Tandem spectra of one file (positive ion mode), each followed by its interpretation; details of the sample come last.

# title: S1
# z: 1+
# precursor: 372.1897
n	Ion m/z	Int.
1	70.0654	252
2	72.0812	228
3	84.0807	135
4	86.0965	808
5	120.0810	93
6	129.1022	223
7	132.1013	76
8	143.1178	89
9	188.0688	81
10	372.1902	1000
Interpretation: Tentatively Ala-Leu-Phe, CC(C)CC(NC(=O)C(C)N)C(=O)NC(Cc1ccccc1)C(=O)O or a related isomer (C18H27N3O4, [M+Na]+). This ion alone may not settle the call. Estimated probability 0.52. Elutes at 2.9 min.
Annotated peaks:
372.1902 = C18H27N3NaO4+ precursor
188.0688 = C9H11NNaO2+ (C9H16N2O2 lost)
143.1178 = C7H15N2O+
132.1013 = C6H14NO2+
129.1022 = C6H13N2O+
120.0810 = C8H10N+
86.0965 = C5H12N+
84.0807 = C5H10N+
72.0812 = C4H10N+
70.0654 = C4H8N+

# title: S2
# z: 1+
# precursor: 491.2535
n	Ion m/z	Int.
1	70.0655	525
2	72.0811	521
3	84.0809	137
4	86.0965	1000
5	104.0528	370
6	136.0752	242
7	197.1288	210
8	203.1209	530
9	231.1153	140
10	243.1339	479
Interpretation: Low-mass fragments fit 86.0965 C5H12N+, 84.0809 C5H10N+, 72.0811 C4H10N+, 70.0655 C4H8N+. Formula: undetermined. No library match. Elutes at 3.0 min.

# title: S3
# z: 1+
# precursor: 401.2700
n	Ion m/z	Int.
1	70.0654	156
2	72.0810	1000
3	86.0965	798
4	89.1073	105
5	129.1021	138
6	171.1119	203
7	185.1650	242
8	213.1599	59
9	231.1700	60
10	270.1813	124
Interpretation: Low-mass fragments fit 129.1021 C6H13N2O+, 89.1073 C4H13N2+, 86.0965 C5H12N+, 72.0810 C4H10N+, 70.0654 C4H8N+. Formula: undetermined. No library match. Elutes at 3.0 min.

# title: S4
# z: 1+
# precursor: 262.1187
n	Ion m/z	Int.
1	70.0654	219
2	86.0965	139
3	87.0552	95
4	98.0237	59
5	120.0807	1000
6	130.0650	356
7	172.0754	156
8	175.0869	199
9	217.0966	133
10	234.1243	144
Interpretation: Likely formula C13H15N3O3 ([M+H]+, ion C13H16N3O3+). Estimated probability 0.81. Elutes at 3.0 min.
Candidates, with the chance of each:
0.15 2-[(2S,5S)-5-benzyl-3,6-dioxopiperazin-2-yl]acetamide, NC(=O)CC1NC(=O)C(Cc2ccccc2)NC1=O as [M+H]+ (in silico)
0.08 asparaginyl-phenylalanine, NC(=O)CC(N)C(=O)NC(Cc1ccccc1)C(=O)O as [M+H-H2O]+
0.77 none of these
Annotated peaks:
234.1243 = C12H16N3O2+ (CO lost)
217.0966 = C12H13N2O2+ (CH3NO lost)
175.0869 = C10H11N2O+ (C3H5NO2 lost)
172.0754 = C11H10NO+ (C2H6N2O2 lost)
130.0650 = C9H8N+ (C4H8N2O3 lost)
120.0807 = C8H10N+ (C5H6N2O3 lost)
98.0237 = C4H4NO2+ (C9H12N2O lost)
87.0552 = C3H7N2O+ (C10H9NO2 lost)
86.0965 = C5H12N+ (C8H4N2O3 lost)
70.0654 = C4H8N+ (C9H8N2O3 lost)

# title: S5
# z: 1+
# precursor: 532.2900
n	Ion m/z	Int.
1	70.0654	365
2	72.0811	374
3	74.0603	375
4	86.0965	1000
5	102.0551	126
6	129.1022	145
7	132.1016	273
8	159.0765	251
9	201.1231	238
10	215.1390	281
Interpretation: Low-mass fragments fit 159.0765 C6H11N2O3+, 132.1016 C6H14NO2+, 129.1022 C6H13N2O+, 102.0551 C4H8NO2+, 86.0965 C5H12N+, 74.0603 C3H8NO+, 72.0811 C4H10N+, 70.0654 C4H8N+. Formula: undetermined. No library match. Elutes at 2.8 min.

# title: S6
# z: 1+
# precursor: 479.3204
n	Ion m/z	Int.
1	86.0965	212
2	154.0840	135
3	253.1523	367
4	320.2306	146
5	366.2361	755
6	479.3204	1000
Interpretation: Likely formula C23H44N4O5 ([M+Na]+, ion C23H44N4NaO5+). This ion alone may not settle the call. Estimated probability 0.89. Elutes at 3.4 min.
Annotated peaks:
479.3204 = C23H44N4NaO5+ precursor
366.2361 = C17H33N3NaO4+ (C6H11NO lost)
320.2306 = C16H31N3NaO2+ (C7H13NO3 lost)
253.1523 = C11H22N2NaO3+
154.0840 = C6H13NNaO2+
86.0965 = C5H12N+

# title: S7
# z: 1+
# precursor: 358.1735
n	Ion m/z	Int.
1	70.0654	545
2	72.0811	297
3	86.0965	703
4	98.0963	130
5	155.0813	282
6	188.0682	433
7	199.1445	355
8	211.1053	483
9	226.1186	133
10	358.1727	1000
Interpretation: Likely formula C17H25N3O4 ([M+Na]+, ion C17H25N3NaO4+). This ion alone may not settle the call. Estimated probability 0.73. Elutes at 3.0 min.
Annotated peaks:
358.1727 = C17H25N3NaO4+ precursor
226.1186 = C10H16N3O3+ (C7H9NaO lost)
211.1053 = C8H16N2NaO3+ (C9H9NO lost)
199.1445 = C10H19N2O2+ (C7H6NNaO2 lost)
188.0682 = C9H11NNaO2+ (C8H14N2O2 lost)
155.0813 = C7H11N2O2+
98.0963 = C6H12N+
86.0965 = C5H12N+
72.0811 = C4H10N+
70.0654 = C4H8N+

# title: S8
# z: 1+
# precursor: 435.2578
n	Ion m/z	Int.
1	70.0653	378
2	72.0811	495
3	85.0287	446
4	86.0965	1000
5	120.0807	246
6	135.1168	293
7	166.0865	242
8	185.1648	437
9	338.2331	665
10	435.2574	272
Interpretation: Low-mass fragments fit 166.0865 C9H12NO2+, 135.1168 C10H15+, 120.0807 C8H10N+, 86.0965 C5H12N+, 85.0287 C4H5O2+, 72.0811 C4H10N+, 70.0653 C4H8N+. Formula: undetermined. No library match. Elutes at 3.0 min.

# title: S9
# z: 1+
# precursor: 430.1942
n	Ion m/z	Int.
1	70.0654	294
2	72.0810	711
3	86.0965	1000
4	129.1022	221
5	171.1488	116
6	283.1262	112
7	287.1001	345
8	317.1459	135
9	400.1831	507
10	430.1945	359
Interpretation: Likely formula C20H29N3O6 ([M+Na]+, ion C20H29N3NaO6+). This ion alone may not settle the call. Estimated probability 0.71. Elutes at 3.0 min.
Annotated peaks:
430.1945 = C20H29N3NaO6+ precursor
400.1831 = C19H27N3NaO5+ (CH2O lost)
317.1459 = C15H22N2NaO4+ (C5H7NO2 lost)
287.1001 = C13H16N2NaO4+ (C7H13NO2 lost)
283.1262 = C11H20N2NaO5+ (C9H9NO lost)
171.1488 = C9H19N2O+
129.1022 = C6H13N2O+
86.0965 = C5H12N+
72.0810 = C4H10N+
70.0654 = C4H8N+

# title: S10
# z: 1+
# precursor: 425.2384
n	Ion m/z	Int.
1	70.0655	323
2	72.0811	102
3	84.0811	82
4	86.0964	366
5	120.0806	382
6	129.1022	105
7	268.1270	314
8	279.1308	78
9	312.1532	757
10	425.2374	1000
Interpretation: Best ion formula, uncertain: C18H34N4NaO6+. This ion alone may not settle the call. Estimated probability 0.66. Elutes at 2.8 min.
Annotated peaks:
425.2374 = C18H34N4NaO6+ precursor
312.1532 = C12H23N3NaO5+ (C6H11NO lost)
268.1270 = C10H19N3NaO4+ (C8H15NO2 lost)
129.1022 = C6H13N2O+
120.0806 = C8H10N+
86.0964 = C5H12N+
84.0811 = C5H10N+
72.0811 = C4H10N+
70.0655 = C4H8N+

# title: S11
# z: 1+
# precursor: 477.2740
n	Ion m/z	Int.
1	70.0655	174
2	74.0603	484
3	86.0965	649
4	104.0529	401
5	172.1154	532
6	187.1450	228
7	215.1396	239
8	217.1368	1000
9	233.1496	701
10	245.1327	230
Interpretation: Tentatively CCC(C)C(NC(=O)C(N)CCSC)C(=O)NC(C(=O)NC(CC(C)C)C(=O)O)C(C)O or a related isomer (C21H40N4O6S, [M+H]+). Class: Carboxylic acids and derivatives. Estimated probability 0.52. Elutes at 3.2 min.
Annotated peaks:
233.1496 = C10H21N2O4+
217.1368 = C10H21N2OS+
215.1396 = C10H19N2O3+
187.1450 = C9H19N2O2+
172.1154 = C9H18NS+
104.0529 = C4H10NS+
86.0965 = C5H12N+
74.0603 = C3H8NO+
70.0655 = C4H8N+

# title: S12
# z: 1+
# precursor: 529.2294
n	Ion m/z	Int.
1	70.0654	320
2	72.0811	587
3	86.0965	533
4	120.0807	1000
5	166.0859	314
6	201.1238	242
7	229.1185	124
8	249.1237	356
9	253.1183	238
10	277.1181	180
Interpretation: Likely formula C26H32N4O8 ([M+H]+, ion C26H33N4O8+). Estimated probability 0.85. Elutes at 2.9 min.
Candidates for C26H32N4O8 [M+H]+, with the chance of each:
0.10 NC(Cc1ccccc1)C(=O)NC(CCC(=O)O)C(=O)NC(CO)C(=O)NC(Cc1ccccc1)C(=O)O (in silico)
0.03 NC(Cc1ccccc1)C(=O)NC(CCC(=O)O)C(=O)NC(Cc1ccccc1)C(=O)NC(CO)C(=O)O (in silico)
0.87 none of these
Annotated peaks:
277.1181 = C14H17N2O4+
253.1183 = C12H17N2O4+
249.1237 = C13H17N2O3+
229.1185 = C10H17N2O4+
201.1238 = C9H17N2O3+
166.0859 = C9H12NO2+
120.0807 = C8H10N+
86.0965 = C5H12N+
72.0811 = C4H10N+
70.0654 = C4H8N+

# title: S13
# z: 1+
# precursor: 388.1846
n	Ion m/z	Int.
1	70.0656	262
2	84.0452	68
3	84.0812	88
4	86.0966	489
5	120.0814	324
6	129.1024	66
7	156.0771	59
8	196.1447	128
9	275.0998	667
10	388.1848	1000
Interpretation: Tentatively Ser-Leu-Phe, CC(C)CC(NC(=O)C(N)CO)C(=O)NC(Cc1ccccc1)C(=O)O or a related isomer (C18H27N3O5, [M+Na]+). Class: Polypeptides. This ion alone may not settle the call. Estimated probability 0.51. Elutes at 3.0 min.
Annotated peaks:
388.1848 = C18H27N3NaO5+ precursor
275.0998 = C12H16N2NaO4+ (C6H11NO lost)
196.1447 = C10H18N3O+ (C8H9NaO4 lost)
156.0771 = C6H10N3O2+
129.1024 = C6H13N2O+
120.0814 = C8H10N+
86.0966 = C5H12N+
84.0812 = C5H10N+
84.0452 = C4H6NO+
70.0656 = C4H8N+

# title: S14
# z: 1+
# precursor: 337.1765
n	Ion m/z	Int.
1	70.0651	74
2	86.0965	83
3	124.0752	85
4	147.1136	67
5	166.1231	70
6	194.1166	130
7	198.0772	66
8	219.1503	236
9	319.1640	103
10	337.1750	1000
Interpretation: Low-mass fragments fit 166.1231 C10H16NO+, 86.0965 C5H12N+, 70.0651 C4H8N+. Formula: undetermined. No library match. Elutes at 3.1 min.

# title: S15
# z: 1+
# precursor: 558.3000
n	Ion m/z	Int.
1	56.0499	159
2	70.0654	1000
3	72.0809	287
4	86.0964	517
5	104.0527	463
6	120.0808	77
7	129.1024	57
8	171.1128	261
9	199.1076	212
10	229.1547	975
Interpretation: Low-mass fragments fit 171.1128 C8H15N2O2+, 129.1024 C6H13N2O+, 120.0808 C8H10N+, 86.0964 C5H12N+, 72.0809 C4H10N+, 70.0654 C4H8N+, 56.0499 C3H6N+. Formula: undetermined. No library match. Elutes at 2.9 min.

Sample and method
Organism or sample type: Rattus norvegicus
Acquired on: Q Exactive
Study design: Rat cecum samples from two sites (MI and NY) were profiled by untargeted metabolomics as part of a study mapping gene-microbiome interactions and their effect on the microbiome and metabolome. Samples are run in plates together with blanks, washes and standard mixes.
Sample metadata: method: C18 reverse phase, positive mode, Q Exactive; material: cecum; setting: site NY; extract: 50% MeOH
Dataset: CMI - SEED - Cecum Metabolomics
Tags: rat, cecum, SEED, CMI
Accession: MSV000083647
